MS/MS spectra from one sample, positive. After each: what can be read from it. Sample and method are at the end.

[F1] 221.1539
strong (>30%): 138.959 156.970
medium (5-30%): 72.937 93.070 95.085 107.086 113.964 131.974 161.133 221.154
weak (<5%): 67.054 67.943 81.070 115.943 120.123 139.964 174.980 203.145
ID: Best ion formula, uncertain: C14H21O2+. Some main peaks are unassigned, so the spectrum may be mixed. Retention 7.6 min.

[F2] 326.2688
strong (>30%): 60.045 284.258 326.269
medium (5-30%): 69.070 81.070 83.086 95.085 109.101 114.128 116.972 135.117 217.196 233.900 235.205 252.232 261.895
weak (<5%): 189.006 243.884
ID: The ion is C19H36NO3+. A better scan would help confirm this. Retention 7.6 min.
Peak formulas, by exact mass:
m/z 326.269 C19H36NO3+ (precursor)
m/z 284.258 C17H34NO2+ (loss of C2H2O)
m/z 252.232 C16H30NO+ (loss of C3H6O2)
m/z 235.205 C16H27O+ (loss of C3H9NO2)
m/z 217.196 C16H25+
m/z 135.117 C10H15+
m/z 114.128 C7H16N+
m/z 109.101 C8H13+
m/z 95.085 C7H11+
m/z 83.086 C6H11+
m/z 81.070 C6H9+
m/z 69.070 C5H9+
m/z 60.045 C2H6NO+

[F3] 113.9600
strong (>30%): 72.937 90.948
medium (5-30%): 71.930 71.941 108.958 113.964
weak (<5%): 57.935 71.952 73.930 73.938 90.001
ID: Likely inorganic or metal-containing ion. Retention 7.6 min.

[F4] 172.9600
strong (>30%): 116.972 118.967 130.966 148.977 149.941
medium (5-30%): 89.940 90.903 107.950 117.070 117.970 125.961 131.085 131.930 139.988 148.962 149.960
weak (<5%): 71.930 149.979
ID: Likely inorganic or metal-containing ion. Retention 7.6 min.

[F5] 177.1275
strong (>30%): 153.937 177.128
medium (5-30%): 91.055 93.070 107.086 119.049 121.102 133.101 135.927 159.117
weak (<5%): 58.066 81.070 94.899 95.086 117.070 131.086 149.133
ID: The ion is C12H17O+. Retention 7.6 min.
Peak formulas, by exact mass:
m/z 177.128 C12H17O+ (precursor)
m/z 159.117 C12H15+ (loss of H2O)
m/z 149.133 C11H17+ (loss of CO)
m/z 133.101 C10H13+ (loss of C2H4O)
m/z 131.086 C10H11+ (loss of C2H6O)
m/z 121.102 C9H13+ (loss of C3H4O)
m/z 119.049 C8H7O+ (loss of C4H10)
m/z 117.070 C9H9+ (loss of C3H8O)
m/z 107.086 C8H11+ (loss of C4H6O)
m/z 95.086 C7H11+ (loss of C5H6O)
m/z 93.070 C7H9+ (loss of C5H8O)
m/z 91.055 C7H7+ (loss of C5H10O)
m/z 81.070 C6H9+ (loss of C6H8O)

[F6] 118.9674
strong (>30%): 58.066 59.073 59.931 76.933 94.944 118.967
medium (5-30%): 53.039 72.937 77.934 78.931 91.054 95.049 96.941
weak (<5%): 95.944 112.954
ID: Likely inorganic or metal-containing ion. Retention 7.6 min.

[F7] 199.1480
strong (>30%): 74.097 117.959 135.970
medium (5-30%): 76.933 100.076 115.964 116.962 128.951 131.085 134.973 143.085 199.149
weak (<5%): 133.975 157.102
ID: Best ion formula, uncertain: C15H19+. This spectrum alone may not be enough to confirm it. Some main peaks are unassigned, so the spectrum may be mixed. Retention 7.6 min.

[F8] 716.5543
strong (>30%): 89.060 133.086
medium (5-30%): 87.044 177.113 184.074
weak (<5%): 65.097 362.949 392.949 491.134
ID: Tentatively CCCCCCCCCCCCCCOCCOCCOCCOCCOCCOCCOCCOCCOCCOCCOCCO or a related isomer (C36H74O12, [M+NH4]+). Likely class: Organooxygen compounds. Retention 7.6 min.
Peak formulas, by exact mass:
m/z 184.074 C9H12O4+•
m/z 177.113 C8H17O4+
m/z 133.086 C6H13O3+
m/z 89.060 C4H9O2+
m/z 87.044 C4H7O2+
Possible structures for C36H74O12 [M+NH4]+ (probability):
0.63 CCCCCCCCCCCCCCOCCOCCOCCOCCOCCOCCOCCOCCOCCOCCOCCO
0.37 none of these

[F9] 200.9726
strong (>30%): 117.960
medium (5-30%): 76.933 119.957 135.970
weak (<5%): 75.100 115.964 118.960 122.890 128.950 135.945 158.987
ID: Likely inorganic or metal-containing ion. Retention 7.7 min.

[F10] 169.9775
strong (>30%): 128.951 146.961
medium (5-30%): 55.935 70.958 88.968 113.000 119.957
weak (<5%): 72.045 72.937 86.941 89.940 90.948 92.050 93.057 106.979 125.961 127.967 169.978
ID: Likely inorganic or metal-containing ion. Retention 7.7 min.

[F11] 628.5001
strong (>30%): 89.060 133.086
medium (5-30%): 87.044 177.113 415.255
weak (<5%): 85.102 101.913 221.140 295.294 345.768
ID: Tentatively CCCCCCCCCCCCCCOCCOCCOCCOCCOCCOCCOCCOCCOCCO or a related isomer (C32H66O10, [M+NH4]+). Retention 7.7 min.
Peak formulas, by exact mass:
m/z 415.255 C18H39O10+
m/z 177.113 C8H17O4+
m/z 133.086 C6H13O3+
m/z 89.060 C4H9O2+
m/z 87.044 C4H7O2+
Possible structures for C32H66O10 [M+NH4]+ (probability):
0.66 CCCCCCCCCCCCCCOCCOCCOCCOCCOCCOCCOCCOCCOCCO
0.34 none of these

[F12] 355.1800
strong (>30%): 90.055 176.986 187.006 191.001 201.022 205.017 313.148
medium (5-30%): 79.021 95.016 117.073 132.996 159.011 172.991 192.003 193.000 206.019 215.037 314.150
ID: Fragments with one fitting formula: 90.055 C3H8NO2+. Retention 7.7 min.

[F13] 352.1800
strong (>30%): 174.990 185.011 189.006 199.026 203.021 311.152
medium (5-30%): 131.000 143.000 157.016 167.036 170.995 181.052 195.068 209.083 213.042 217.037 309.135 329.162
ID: Likely metal adduct ion. Retention 7.7 min.

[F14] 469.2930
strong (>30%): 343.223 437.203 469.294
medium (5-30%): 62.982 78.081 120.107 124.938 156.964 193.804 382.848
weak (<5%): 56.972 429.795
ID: Best ion formula, uncertain: C27H42NaO5+. A better scan would help confirm this. Retention 7.7 min.

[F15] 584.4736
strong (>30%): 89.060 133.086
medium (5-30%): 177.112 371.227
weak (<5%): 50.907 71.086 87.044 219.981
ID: Tentatively CCCCCCCCCCCCCCOCCOCCOCCOCCOCCOCCOCCOCCO or a related isomer (C30H62O9, [M+NH4]+). Likely class: Organooxygen compounds. Retention 7.7 min.
Peak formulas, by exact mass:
m/z 371.227 C16H35O9+
m/z 177.112 C8H17O4+
m/z 133.086 C6H13O3+
m/z 89.060 C4H9O2+
m/z 87.044 C4H7O2+
Possible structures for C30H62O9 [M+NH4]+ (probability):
0.60 CCCCCCCCCCCCCCOCCOCCOCCOCCOCCOCCOCCOCCO
0.40 none of these

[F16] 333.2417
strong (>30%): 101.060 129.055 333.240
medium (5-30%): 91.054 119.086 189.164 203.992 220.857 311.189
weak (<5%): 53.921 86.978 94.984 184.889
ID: Fragments with one fitting formula: 129.055 C6H9O3+, 119.086 C9H11+, 101.060 C5H9O2+, 91.054 C7H7+. Retention 7.7 min.

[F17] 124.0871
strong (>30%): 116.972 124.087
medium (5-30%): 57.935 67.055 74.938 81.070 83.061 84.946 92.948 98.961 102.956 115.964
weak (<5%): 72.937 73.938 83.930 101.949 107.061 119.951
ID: Likely inorganic or metal-containing ion. Retention 7.7 min.

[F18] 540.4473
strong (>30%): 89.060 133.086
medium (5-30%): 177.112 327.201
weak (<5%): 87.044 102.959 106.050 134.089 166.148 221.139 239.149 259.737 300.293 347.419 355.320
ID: Tentatively CCCCCCCCCCCCCCOCCOCCOCCOCCOCCOCCOCCO or a related isomer (C28H58O8, [M+NH4]+). Retention 7.8 min.
Peak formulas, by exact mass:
m/z 327.201 C14H31O8+
Possible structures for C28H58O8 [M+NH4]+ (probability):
0.61 CCCCCCCCCCCCCCOCCOCCOCCOCCOCCOCCOCCO
0.39 none of these

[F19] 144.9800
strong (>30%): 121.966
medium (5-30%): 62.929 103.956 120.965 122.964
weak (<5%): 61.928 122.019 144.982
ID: Likely inorganic or metal-containing ion. Retention 7.8 min.

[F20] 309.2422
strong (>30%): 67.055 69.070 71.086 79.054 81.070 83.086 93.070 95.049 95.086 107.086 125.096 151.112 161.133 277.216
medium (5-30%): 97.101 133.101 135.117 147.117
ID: Likely the lipid FA 18:3;O methyl ester (C19H32O3, [M+H]+). Retention 7.8 min.
Peak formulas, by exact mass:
m/z 277.216 C18H29O2+ (loss of CH4O)
m/z 161.133 C12H17+
m/z 151.112 C10H15O+
m/z 147.117 C11H15+
m/z 135.117 C10H15+
m/z 133.101 C10H13+
m/z 125.096 C8H13O+
m/z 107.086 C8H11+
m/z 97.101 C7H13+
m/z 95.086 C7H11+
m/z 95.049 C6H7O+
m/z 93.070 C7H9+
m/z 83.086 C6H11+
m/z 81.070 C6H9+
m/z 79.054 C6H7+
m/z 71.086 C5H11+
m/z 69.070 C5H9+
m/z 67.055 C5H7+

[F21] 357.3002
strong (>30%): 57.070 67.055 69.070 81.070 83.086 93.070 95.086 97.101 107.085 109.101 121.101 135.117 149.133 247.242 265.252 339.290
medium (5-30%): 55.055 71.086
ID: A weak lead: MG 18:1, C21H40O4, [M+H]+. Retention 7.8 min.
Peak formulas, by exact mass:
m/z 339.290 C21H39O3+ (loss of H2O)
m/z 265.252 C18H33O+ (loss of C3H8O3)
m/z 247.242 C18H31+
m/z 149.133 C11H17+
m/z 135.117 C10H15+
m/z 121.101 C9H13+
m/z 109.101 C8H13+
m/z 107.085 C8H11+
m/z 97.101 C7H13+
m/z 95.086 C7H11+
m/z 93.070 C7H9+
m/z 83.086 C6H11+
m/z 81.070 C6H9+
m/z 71.086 C5H11+
m/z 69.070 C5H9+
m/z 67.055 C5H7+
m/z 57.070 C4H9+
m/z 55.055 C4H7+

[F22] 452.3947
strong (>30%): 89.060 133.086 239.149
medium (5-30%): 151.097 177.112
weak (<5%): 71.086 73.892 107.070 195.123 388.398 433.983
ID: Likely CCCCCCCCCCCCCCOCCOCCOCCOCCOCCO or a close isomer (C24H50O6, [M+NH4]+). Likely class: Organooxygen compounds. Retention 7.8 min.
Peak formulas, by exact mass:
m/z 239.149 C10H23O6+
m/z 151.097 C6H15O4+
Possible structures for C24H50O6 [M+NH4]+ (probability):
0.75 CCCCCCCCCCCCCCOCCOCCOCCOCCOCCO
0.25 none of these

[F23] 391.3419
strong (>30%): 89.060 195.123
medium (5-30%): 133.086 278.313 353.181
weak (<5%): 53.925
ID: Likely 2-[2-[2-(2-tetradecoxyethoxy)ethoxy]ethoxy]ethanol, CCCCCCCCCCCCCCOCCOCCOCCOCCO or a close isomer (C22H46O5, [M+H]+). Likely class: Organooxygen compounds. Retention 7.8 min.
Peak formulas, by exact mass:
m/z 195.123 C8H19O5+
Possible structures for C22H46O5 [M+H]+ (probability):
0.72 2-[2-[2-(2-tetradecoxyethoxy)ethoxy]ethoxy]ethanol, CCCCCCCCCCCCCCOCCOCCOCCOCCO
0.28 none of these

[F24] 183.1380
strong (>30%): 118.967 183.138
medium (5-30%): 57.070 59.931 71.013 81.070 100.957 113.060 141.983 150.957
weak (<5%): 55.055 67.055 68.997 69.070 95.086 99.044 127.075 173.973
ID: Best ion formula, uncertain: C11H19O2+. Some main peaks are unassigned, so the spectrum may be mixed. Retention 7.9 min.

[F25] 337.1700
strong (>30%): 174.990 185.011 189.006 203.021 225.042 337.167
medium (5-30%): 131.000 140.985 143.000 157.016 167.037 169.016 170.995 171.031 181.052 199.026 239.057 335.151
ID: Likely nickel adduct ion: NiC15H35O2S+. Retention 7.9 min.

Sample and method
Organism or sample type: Mus musculus
Acquired on: Q Exactive
Method: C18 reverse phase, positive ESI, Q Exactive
Sex: female
Extract: methanol-water (1:1)
Material: kidney
Project: ABX 3D Mouse Plates 17-21
